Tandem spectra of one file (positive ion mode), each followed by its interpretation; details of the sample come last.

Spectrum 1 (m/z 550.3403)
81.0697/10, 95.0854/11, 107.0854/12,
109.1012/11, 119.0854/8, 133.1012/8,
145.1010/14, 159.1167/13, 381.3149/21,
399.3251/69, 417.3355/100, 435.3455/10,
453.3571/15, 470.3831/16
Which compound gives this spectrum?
The ion is C27H52NO8S+. RT = 6.3 min

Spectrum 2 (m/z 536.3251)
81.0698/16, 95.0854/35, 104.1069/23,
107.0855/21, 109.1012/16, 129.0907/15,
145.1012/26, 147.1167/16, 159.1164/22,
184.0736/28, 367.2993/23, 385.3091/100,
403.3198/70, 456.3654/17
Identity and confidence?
The ion is C26H50NO8S+. RT = 6.4 min.
Peaks:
81.0698 C6H9+
95.0854 C7H11+
107.0855 C8H11+
109.1012 C8H13+
129.0907 C7H13O2+
147.1167 C11H15+
184.0736 C9H12O4+•

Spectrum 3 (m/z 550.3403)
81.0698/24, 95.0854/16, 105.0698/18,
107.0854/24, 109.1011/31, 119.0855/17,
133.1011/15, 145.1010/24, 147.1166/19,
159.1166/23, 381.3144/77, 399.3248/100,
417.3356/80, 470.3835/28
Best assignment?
The ion is C27H52NO8S+. RT = 6.4 min.
Peaks:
81.0698 C6H9+
95.0854 C7H11+
105.0698 C8H9+
107.0854 C8H11+
109.1011 C8H13+
119.0855 C9H11+
147.1166 C11H15+
470.3835 C27H52NO5+

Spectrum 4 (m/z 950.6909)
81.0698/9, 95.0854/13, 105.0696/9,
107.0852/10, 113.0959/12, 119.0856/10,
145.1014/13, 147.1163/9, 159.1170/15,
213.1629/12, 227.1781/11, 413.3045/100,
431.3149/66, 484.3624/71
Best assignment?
Likely CC(CCCC(CO)C(=O)O)C1CCC2C3C(O)CC4CC(O)CCC4(C)C3CC(O)C12C or a close isomer (C27H46O6, [2M+NH4]+). Class: Steroids and steroid derivatives. Another ion of the same compound would help confirm this. RT = 6.4 min.
Peaks:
81.0698 C6H9+
95.0854 C7H11+
105.0696 C8H9+
107.0852 C8H11+
113.0959 C7H13O+
119.0856 C9H11+
147.1163 C11H15+
213.1629 C16H21+
227.1781 C17H23+
413.3045 C27H41O3+
431.3149 C27H43O4+
484.3624 C27H50NO6+

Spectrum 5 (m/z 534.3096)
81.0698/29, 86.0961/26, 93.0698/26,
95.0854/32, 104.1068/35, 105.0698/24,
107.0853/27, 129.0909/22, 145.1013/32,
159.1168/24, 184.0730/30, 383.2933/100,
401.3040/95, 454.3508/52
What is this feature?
Ion formula probably C26H48NO8S+. RT = 6.4 min.
Peaks:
81.0698 C6H9+
93.0698 C7H9+
95.0854 C7H11+
105.0698 C8H9+
107.0853 C8H11+
129.0909 C7H13O2+
184.0730 C9H12O4+•
454.3508 C26H48NO5+

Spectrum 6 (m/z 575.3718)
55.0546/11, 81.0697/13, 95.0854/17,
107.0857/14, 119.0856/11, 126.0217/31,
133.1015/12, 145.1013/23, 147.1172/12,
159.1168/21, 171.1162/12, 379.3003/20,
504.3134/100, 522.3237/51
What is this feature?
Tentatively CC(CCCC(C)C1CCC2C3C(O)CC4CC(O)CCC4(C)C3CC(O)C12C)C(=O)NCCS(=O)(=O)O or a related isomer (C29H51NO7S, [M+NH4]+). Class: Steroids and steroid derivatives. RT = 6.4 min.
Peaks:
55.0546 C4H7+
81.0697 C6H9+
95.0854 C7H11+
107.0857 C8H11+
119.0856 C9H11+
126.0217 C2H8NO3S+
147.1172 C11H15+
171.1162 C13H15+
504.3134 C29H46NO4S+
522.3237 C29H48NO5S+
Ranked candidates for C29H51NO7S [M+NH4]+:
CC(CCCC(C)C1CCC2C3C(O)CC4CC(O)CCC4(C)C3CC(O)C12C)C(=O)NCCS(=O)(=O)O: 27%
CC(CCCC(C)C1CCC2C3C(O)CC4CC(O)CC(O)C4(C)C3CCC12C)C(=O)NCCS(=O)(=O)O: 3%
none of these: 70%

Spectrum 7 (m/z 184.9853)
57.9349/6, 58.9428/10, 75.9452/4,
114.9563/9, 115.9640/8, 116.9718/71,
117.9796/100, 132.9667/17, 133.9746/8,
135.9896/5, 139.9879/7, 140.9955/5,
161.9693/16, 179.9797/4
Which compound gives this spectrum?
Reads as inorganic or metal-containing ion. RT = 6.4 min

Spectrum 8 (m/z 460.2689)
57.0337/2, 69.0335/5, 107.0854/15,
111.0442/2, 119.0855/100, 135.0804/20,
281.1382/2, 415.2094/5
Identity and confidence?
Ranked ion formulas (unconfirmed): C26H38NO6+ (score 0.85, explains 93%). Under C26H38NO6+: fragment formulas: 415.2094 C24H31O6+, 135.0804 C9H11O+, 119.0855 C9H11+, 107.0854 C8H11+, 69.0335 C4H5O+. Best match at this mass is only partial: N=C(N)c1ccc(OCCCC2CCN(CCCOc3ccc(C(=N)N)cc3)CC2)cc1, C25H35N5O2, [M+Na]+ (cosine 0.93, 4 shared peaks). RT = 6.5 min

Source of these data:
Source: Mus musculus
Instrument: Q Exactive
Preparation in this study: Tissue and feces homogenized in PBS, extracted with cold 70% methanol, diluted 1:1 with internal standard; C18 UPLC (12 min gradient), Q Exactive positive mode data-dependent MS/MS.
Sample: extract: 70% methanol; material: gallbladder; genotype: Baat knockout
Project: BAAT knockout mouse metabolome
Repository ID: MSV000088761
